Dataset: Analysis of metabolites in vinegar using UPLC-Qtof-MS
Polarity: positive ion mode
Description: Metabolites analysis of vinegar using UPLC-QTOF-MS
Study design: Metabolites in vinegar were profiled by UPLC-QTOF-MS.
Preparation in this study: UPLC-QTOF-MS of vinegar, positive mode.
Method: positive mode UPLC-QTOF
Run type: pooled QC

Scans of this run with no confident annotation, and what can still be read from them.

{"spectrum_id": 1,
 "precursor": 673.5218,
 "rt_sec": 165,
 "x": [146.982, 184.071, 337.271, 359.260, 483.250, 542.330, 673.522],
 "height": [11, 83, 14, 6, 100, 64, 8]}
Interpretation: Best ion formula, uncertain: C37H74N2O6P+. Much of the strong signal is not assigned to this ion.

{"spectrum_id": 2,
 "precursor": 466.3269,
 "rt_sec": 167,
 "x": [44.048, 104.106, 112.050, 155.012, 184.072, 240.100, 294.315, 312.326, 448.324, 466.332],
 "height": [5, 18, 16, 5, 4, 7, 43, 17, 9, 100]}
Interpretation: Likely formula C23H48NO6P ([M+H]+, ion C23H49NO6P+). Class: Glycerophospholipids. Estimated probability 0.94.
Assigned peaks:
- 44.048 C2H6N+
- 104.106 C5H14NO+
- 294.315 C20H40N+
- 312.326 C20H42NO+

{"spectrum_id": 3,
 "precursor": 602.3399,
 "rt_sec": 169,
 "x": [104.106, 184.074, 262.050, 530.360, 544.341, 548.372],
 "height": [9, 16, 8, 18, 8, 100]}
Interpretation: Best ion formula, uncertain: C28H54NNaO9P+. This ion alone may not settle the call. Much of the strong signal is not assigned to this ion.

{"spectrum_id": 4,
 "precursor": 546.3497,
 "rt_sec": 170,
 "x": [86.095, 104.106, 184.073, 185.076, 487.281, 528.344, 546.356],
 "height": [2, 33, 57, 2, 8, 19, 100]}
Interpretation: Probably LPC 20:3, C28H52NO7P, as [M+H]+. Estimated probability 0.71.
Assigned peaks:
- 104.106 C5H14NO+
- 487.281 C25H44O7P+ (C3H9N lost)
- 528.344 C28H51NO6P+ (H2O lost)
- 546.356 C28H53NO7P+ precursor

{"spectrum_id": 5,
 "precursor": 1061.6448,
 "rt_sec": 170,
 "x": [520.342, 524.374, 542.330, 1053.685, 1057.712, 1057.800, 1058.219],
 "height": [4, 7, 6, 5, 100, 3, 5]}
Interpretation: Composition C52H100N2NaO14P2+; not identified further. This ion alone may not settle the call.

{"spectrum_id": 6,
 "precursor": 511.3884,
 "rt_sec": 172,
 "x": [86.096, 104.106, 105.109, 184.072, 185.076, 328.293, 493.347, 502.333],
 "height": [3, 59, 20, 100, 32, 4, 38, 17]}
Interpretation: Likely formula C25H52NO6P ([M+NH4]+, ion C25H56N2O6P+). Estimated probability 0.74.
Assigned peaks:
- 104.106 C5H14NO+
- 184.072 C5H15NO4P+

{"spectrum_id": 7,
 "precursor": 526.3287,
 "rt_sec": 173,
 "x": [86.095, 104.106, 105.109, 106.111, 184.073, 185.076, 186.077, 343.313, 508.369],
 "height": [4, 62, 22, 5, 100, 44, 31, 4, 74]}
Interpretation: Best ion formula, uncertain: C28H49NO6P+. This ion alone may not settle the call.

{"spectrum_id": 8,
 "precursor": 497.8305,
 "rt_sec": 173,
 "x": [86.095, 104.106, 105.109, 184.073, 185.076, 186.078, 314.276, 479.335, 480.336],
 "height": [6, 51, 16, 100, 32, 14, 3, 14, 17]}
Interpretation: Small ions: 104.106 C5H14NO+, 86.095 C5H12N+. Formula: undetermined. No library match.

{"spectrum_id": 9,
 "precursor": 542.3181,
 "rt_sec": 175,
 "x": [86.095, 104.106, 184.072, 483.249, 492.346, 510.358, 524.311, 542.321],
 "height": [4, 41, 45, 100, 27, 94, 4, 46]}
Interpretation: Probably LPC 18:2, C26H50NO7P, as [M+Na]+. This ion alone may not settle the call. Estimated probability 0.78.
Assigned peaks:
- 86.095 C5H12N+
- 104.106 C5H14NO+
- 483.249 C23H41NaO7P+ (C3H9N lost)
- 542.321 C26H50NNaO7P+ precursor

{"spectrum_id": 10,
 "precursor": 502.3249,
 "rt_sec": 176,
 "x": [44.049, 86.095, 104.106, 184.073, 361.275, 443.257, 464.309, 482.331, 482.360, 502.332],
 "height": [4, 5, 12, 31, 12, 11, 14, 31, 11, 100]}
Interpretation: Best ion formula, uncertain: C26H49NO6P+. Estimated probability 0.53.
Assigned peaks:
- 44.049 C2H6N+
- 86.095 C5H12N+
- 104.106 C5H14NO+
- 361.275 C23H37O3+
- 443.257 C23H40O6P+ (C3H9N lost)
- 464.309 C23H47NO6P+ (C3H2 lost)
- 502.332 C26H49NO6P+ precursor

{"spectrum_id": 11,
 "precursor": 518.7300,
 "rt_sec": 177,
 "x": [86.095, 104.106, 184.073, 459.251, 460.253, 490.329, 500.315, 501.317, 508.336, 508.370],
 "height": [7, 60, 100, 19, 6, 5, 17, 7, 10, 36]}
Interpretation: Small ions: 104.106 C5H14NO+, 86.095 C5H12N+. Formula: undetermined. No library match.

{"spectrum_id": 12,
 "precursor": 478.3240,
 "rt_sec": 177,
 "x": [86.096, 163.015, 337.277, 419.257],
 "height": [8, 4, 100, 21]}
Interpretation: Best ion formula, uncertain: C24H49NO6P+.

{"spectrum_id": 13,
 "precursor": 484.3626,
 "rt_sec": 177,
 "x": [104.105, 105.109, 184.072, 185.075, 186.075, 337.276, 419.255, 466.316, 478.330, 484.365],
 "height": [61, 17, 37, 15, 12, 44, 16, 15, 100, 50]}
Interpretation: Composition C24H53NO6P+; not identified further. The selected precursor is its M+2 isotope peak.

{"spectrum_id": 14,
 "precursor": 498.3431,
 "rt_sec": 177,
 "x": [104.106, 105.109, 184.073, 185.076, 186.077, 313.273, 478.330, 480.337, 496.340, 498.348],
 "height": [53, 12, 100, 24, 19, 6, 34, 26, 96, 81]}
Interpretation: Composition C24H51NO7P+; not identified further. The selected precursor is its M+2 isotope peak. Estimated probability 0.91.

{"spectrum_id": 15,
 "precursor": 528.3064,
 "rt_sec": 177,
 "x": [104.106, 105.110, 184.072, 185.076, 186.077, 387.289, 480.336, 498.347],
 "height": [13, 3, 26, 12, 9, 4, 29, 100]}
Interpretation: Composition C25H48NNaO7P+; not identified further. This ion alone may not settle the call. Much of the strong signal is not assigned to this ion.

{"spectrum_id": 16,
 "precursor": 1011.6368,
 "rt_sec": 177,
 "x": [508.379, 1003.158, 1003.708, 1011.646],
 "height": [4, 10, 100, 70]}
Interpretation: Best ion formula, uncertain: C50H97N2O14P2+. This ion alone may not settle the call. Much of the strong signal is not assigned to this ion.

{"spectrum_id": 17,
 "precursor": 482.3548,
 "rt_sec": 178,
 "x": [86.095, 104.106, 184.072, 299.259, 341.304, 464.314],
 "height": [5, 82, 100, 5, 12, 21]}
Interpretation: Probably LPC O-16:0, C24H52NO6P, as [M+H]+. Estimated probability 0.86.
Assigned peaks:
- 86.095 C5H12N+
- 104.106 C5H14NO+
- 341.304 C21H41O3+

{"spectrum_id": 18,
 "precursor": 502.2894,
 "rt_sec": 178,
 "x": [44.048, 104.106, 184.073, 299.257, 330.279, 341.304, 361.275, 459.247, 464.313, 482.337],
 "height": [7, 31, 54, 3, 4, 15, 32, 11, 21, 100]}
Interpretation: Composition C23H46NNaO7P+; not identified further. This ion alone may not settle the call. Estimated probability 0.95.
Assigned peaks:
- 44.048 C2H6N+
- 104.106 C5H14NO+
- 330.279 C22H36NO+
- 341.304 C21H41O3+
- 459.247 C21H41NaO7P+ (C2H5N lost)

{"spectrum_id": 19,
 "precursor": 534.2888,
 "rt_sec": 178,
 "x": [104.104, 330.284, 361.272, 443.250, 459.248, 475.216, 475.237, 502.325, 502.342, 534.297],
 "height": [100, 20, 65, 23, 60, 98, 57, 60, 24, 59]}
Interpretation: Best ion formula, uncertain: C24H50KNO7P+. Estimated probability 0.55.
Assigned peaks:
- 361.272 C23H37O3+
- 475.216 C21H41KO7P+ (C3H9N lost)
- 534.297 C24H50KNO7P+ precursor

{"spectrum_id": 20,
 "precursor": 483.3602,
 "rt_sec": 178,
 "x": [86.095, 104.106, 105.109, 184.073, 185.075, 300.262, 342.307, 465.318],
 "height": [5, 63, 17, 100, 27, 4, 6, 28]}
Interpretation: Probably LPC O-16:0, C24H52NO6P, as [M+H]+. The selected precursor is its M+1 isotope peak. Estimated probability 0.84.

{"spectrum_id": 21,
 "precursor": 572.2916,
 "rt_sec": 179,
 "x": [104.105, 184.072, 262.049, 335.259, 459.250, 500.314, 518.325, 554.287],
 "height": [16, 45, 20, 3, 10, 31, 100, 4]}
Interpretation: Small ions: 104.105 C5H14NO+. Candidate ion formulas, none certain: C26H48NNaO9P+ 0.55. If right, neutral C26H48NO9P, [M+Na]+. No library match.

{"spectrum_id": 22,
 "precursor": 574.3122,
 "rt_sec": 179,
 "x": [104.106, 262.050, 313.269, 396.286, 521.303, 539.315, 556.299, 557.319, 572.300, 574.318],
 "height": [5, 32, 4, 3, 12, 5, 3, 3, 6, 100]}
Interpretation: Small ions: 104.106 C5H14NO+. Candidate ion formulas, none certain: C27H48N3O8S+ 0.21. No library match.

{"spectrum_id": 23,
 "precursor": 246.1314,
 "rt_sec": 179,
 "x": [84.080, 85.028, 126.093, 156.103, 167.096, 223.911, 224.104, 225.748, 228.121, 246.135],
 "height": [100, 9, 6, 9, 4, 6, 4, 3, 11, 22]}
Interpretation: Composition C11H20NO5+; not identified further. This scan alone may not settle the call. Estimated probability 0.97.
Assigned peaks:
- 84.080 C5H10N+
- 85.028 C4H5O2+
- 228.121 C11H18NO4+ (H2O lost)

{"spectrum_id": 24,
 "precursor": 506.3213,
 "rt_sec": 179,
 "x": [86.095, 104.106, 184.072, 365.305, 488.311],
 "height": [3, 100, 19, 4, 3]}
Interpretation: Likely formula C25H48NO7P ([M+H]+, ion C25H49NO7P+). Estimated probability 0.96.
Assigned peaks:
- 104.106 C5H14NO+
- 184.072 C5H15NO4P+

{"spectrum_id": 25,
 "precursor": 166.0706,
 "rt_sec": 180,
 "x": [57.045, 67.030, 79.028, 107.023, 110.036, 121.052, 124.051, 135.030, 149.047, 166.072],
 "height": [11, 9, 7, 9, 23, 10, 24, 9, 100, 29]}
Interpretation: Composition C6H8N5O+; not identified further.

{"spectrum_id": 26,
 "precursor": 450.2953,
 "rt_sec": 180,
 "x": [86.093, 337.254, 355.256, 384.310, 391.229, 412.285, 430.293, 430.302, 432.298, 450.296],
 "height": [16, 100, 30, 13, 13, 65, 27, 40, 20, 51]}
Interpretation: Composition C22H45NO6P+; not identified further. This ion alone may not settle the call.

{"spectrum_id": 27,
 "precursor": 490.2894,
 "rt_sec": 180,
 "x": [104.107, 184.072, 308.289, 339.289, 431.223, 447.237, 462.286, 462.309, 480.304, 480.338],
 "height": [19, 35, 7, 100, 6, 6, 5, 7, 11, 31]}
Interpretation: Probably LPC 14:0, C22H46NO7P, as [M+Na]+. This ion alone may not settle the call. Estimated probability 0.87.
Assigned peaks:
- 104.107 C5H14NO+

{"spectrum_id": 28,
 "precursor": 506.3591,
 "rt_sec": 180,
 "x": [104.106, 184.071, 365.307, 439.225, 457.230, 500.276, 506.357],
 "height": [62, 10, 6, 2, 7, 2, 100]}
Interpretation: Probably LPC O-18:2, C26H52NO6P, as [M+H]+. Estimated probability 0.75.
Assigned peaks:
- 104.106 C5H14NO+
- 184.071 C5H15NO4P+
- 365.307 C23H41O3+
- 506.357 C26H53NO6P+ precursor

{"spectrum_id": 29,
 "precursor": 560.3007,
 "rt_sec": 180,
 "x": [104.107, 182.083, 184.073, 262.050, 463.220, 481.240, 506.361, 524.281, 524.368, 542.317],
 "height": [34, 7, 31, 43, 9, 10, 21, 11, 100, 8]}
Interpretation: Losses from the precursor: 2 H2O to 524.281. Small ions: 104.107 C5H14NO+. Formula: undetermined. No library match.

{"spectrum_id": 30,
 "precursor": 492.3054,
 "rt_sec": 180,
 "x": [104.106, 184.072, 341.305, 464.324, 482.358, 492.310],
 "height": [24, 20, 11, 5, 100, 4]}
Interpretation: Best ion formula, uncertain: C24H47NO7P+. Much of the strong signal is not assigned to this ion.

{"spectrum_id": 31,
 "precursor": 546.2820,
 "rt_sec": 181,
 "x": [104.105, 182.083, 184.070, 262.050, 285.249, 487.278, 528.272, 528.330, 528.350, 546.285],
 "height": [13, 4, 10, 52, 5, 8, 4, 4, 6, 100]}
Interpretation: Small ions: 104.105 C5H14NO+. Formula: undetermined. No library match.

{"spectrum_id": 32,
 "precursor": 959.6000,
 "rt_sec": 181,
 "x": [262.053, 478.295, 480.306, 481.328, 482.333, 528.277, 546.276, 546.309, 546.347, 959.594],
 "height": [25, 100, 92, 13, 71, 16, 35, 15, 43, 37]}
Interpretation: Probably LPE 18:1, C23H46NO7P, as [2M+H]+. This ion alone may not settle the call. Estimated probability 0.82.

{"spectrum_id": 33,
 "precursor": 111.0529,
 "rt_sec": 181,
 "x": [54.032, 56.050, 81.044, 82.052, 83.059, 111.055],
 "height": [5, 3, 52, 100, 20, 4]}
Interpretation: Likely formula C5H6N2O ([M+H]+, ion C5H7N2O+). Estimated probability 0.88.
Possible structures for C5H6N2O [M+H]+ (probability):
- Imidazole-4-acetaldehyde, O=CCc1c[nH]cn1, p=35%
- something else, p=65%
Assigned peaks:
- 54.032 C3H4N+ (C2H3NO lost)
- 81.044 C4H5N2+ (CH2O lost)
- 83.059 C4H7N2+ (CO lost)
- 111.055 C5H7N2O+ precursor

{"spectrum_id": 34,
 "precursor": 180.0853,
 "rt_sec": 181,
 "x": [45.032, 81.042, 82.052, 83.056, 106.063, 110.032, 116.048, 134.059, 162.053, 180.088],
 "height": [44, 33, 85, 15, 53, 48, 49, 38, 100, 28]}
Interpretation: Small ions: 45.032 C2H5O+. Formula: undetermined. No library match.
